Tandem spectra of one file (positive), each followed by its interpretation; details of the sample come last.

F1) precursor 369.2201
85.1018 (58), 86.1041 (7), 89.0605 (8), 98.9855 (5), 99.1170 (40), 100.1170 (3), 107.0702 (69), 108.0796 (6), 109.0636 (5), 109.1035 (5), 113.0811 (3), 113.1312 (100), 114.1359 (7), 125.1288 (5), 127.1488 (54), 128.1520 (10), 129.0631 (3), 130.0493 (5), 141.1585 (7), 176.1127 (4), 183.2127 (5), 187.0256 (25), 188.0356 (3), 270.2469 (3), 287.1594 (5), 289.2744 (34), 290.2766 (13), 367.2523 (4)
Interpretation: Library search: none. Ranked ion formulas (unconfirmed): C19H33N2O3S+ (68% of fragment height). Small ions: 127.1488 C9H19+, 113.1312 C8H17+, 99.1170 C7H15+, 89.0605 C4H9O2+, 85.1018 C6H13+. RT = 349 s

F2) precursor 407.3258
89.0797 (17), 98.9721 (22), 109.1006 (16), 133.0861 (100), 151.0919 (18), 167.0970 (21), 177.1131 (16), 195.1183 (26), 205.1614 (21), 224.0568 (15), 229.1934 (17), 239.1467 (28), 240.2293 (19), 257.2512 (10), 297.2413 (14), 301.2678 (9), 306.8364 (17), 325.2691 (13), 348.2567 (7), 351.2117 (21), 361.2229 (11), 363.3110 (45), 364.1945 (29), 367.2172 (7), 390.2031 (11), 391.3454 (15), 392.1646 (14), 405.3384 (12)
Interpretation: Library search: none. Ranked ion formulas (unconfirmed): C24H43N2O3+ (44% of fragment height). RT = 405 s

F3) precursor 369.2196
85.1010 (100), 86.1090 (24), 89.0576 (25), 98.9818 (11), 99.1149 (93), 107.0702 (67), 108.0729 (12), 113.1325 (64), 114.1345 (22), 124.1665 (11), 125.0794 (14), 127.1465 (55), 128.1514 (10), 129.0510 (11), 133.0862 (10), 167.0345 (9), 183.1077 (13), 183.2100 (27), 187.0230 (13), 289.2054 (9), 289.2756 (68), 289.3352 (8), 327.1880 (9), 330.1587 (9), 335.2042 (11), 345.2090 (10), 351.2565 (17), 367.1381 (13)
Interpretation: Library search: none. Formula: undetermined. Small ions: 127.1465 C9H19+, 113.1325 C8H17+, 99.1149 C7H15+, 85.1010 C6H13+. RT = 347 s

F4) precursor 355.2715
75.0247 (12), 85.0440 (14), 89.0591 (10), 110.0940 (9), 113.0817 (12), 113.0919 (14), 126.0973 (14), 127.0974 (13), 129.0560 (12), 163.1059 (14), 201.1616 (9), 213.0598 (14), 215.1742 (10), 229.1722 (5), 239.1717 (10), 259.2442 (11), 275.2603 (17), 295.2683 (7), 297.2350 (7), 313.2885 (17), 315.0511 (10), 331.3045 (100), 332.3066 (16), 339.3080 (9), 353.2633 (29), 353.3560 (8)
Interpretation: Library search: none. Formula: undetermined. Small ions: 163.1059 C6H15N2O3+, 89.0591 C4H9O2+. RT = 406 s

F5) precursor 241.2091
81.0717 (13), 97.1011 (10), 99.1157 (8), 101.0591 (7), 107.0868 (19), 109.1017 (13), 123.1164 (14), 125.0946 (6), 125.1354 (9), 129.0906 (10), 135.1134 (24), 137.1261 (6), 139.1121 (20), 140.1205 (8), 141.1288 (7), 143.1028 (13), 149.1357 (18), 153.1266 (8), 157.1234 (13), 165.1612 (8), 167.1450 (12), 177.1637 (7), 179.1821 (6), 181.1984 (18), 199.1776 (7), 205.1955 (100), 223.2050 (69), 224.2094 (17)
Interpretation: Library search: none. Formula: undetermined. RT = 415 s

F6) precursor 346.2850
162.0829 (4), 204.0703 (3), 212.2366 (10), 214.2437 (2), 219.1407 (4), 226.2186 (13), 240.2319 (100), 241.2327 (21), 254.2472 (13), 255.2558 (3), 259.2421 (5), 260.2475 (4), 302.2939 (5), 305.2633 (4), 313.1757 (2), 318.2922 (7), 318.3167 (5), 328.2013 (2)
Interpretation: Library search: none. Ranked ion formulas (unconfirmed): C21H36N3O+ (55% of fragment height). RT = 362 s

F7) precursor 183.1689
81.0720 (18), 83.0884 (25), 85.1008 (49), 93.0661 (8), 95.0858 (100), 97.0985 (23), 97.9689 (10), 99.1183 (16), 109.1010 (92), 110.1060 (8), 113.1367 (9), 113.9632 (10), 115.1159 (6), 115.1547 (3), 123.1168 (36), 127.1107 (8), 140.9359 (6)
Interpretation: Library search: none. Formula: undetermined. RT = 377 s

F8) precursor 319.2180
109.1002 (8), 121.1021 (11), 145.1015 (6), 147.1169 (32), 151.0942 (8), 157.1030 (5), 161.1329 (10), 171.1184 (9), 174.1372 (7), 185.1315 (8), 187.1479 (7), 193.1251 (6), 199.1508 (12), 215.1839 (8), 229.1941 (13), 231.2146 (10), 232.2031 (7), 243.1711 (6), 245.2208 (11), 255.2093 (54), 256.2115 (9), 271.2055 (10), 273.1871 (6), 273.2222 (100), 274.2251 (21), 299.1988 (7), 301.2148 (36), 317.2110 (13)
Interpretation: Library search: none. Formula: undetermined. Small ions: 145.1015 C11H13+, 121.1021 C9H13+. RT = 345 s

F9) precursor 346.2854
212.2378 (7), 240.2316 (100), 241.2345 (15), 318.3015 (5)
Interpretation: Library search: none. Ranked ion formulas (unconfirmed): C21H36N3O+ (69% of fragment height). If right, neutral C21H35N3O, [M+H]+. If C21H36N3O+: fragment formulas: 240.2316 C15H30NO+, 212.2378 C14H30N+. RT = 359 s

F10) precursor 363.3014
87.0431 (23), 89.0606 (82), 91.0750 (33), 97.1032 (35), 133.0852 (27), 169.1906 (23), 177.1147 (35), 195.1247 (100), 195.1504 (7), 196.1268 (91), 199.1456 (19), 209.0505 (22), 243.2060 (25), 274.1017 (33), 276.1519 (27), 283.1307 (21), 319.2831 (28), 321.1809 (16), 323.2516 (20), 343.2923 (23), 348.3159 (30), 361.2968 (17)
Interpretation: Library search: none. Formula: undetermined. Precursor loses HF to 343.2923. Small ions: 91.0750 C4H11O2+, 89.0606 C4H9O2+, 87.0431 C4H7O2+. RT = 406 s

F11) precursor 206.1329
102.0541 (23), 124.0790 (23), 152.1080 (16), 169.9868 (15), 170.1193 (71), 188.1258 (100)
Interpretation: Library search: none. Formula: undetermined. RT = 412 s

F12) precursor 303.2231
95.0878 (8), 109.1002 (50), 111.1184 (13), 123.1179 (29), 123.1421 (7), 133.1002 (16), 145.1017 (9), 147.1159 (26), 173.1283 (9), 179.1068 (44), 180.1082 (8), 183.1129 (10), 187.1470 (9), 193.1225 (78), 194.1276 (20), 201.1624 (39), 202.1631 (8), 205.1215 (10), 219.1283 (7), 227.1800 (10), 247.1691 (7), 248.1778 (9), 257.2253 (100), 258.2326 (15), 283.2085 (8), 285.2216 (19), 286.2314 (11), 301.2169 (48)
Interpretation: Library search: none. Formula: undetermined. Small ions: 123.1179 C9H15+, 111.1184 C8H15+. RT = 353 s

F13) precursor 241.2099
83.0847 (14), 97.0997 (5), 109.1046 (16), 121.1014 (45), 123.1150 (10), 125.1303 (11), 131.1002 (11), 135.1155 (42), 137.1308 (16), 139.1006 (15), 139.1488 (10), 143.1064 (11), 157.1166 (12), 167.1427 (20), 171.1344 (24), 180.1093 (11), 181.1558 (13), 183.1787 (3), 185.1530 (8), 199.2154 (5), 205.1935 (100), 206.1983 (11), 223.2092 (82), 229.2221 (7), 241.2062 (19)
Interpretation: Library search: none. Formula: undetermined. RT = 411 s

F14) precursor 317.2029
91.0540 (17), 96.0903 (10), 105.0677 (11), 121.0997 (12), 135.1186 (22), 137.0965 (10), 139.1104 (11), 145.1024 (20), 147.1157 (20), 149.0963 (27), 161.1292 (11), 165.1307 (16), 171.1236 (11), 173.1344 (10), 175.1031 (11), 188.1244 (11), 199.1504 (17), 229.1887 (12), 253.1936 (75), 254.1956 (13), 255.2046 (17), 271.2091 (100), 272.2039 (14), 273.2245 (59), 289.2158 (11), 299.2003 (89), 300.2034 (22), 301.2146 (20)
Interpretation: Tentative composition C20H27O3+. The selected precursor is its M+2 isotope peak. RT = 347 s

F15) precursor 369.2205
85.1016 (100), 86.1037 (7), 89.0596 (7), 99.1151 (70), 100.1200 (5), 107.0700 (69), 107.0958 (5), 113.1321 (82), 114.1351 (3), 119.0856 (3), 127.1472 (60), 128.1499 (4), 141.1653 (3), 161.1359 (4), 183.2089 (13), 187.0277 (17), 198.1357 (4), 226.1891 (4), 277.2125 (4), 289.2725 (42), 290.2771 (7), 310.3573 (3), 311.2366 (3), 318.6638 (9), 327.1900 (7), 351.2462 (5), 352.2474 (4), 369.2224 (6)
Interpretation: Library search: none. Ranked ion formulas (unconfirmed): C19H33N2O3S+ (67% of fragment height); C22H29N2O3+ (65% of fragment height). If right, neutral C19H32N2O3S, [M+H]+. Small ions: 127.1472 C9H19+, 113.1321 C8H17+, 99.1151 C7H15+, 89.0596 C4H9O2+, 85.1016 C6H13+. RT = 347 s

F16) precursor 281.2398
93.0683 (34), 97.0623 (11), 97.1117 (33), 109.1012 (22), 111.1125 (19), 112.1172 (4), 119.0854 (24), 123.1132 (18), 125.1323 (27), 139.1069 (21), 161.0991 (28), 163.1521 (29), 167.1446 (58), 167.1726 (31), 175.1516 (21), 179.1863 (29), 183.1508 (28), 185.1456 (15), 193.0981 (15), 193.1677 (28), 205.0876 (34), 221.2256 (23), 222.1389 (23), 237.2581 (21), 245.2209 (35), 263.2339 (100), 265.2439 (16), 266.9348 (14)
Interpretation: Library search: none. Formula: undetermined. Precursor loses 2 H2O to 245.2209. RT = 369 s

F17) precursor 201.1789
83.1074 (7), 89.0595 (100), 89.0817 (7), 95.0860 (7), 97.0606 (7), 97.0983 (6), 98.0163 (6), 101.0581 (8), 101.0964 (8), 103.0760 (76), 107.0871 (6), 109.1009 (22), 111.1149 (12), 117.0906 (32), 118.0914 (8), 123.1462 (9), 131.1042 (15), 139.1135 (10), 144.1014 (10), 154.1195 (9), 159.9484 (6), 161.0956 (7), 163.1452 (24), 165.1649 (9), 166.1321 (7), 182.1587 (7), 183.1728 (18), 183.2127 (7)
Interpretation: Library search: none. Formula: undetermined. RT = 380 s

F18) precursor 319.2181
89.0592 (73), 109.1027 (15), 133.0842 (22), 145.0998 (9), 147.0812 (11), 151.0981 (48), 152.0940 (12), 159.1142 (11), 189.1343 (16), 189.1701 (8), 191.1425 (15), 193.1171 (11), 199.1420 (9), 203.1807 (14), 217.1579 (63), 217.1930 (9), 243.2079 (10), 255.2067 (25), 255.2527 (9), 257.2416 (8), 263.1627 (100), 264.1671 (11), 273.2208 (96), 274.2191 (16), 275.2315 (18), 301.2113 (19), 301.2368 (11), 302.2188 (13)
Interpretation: Tentative composition C20H29O3+. The selected precursor is its M+2 isotope peak. RT = 362 s

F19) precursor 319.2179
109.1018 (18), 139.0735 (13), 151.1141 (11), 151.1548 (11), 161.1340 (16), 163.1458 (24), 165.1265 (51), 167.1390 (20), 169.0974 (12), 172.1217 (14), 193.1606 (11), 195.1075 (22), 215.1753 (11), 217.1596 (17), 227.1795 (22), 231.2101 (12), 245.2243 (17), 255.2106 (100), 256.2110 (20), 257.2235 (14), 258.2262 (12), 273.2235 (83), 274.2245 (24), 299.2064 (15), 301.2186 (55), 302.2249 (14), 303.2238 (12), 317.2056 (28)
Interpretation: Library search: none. Formula: undetermined. Small ions: 109.1018 C8H13+. RT = 352 s

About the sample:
Organism or sample type: Homo sapiens
MS platform: maXis
Preparation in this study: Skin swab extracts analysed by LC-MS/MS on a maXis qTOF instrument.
Material: skin swab extract
Project: skin swabs
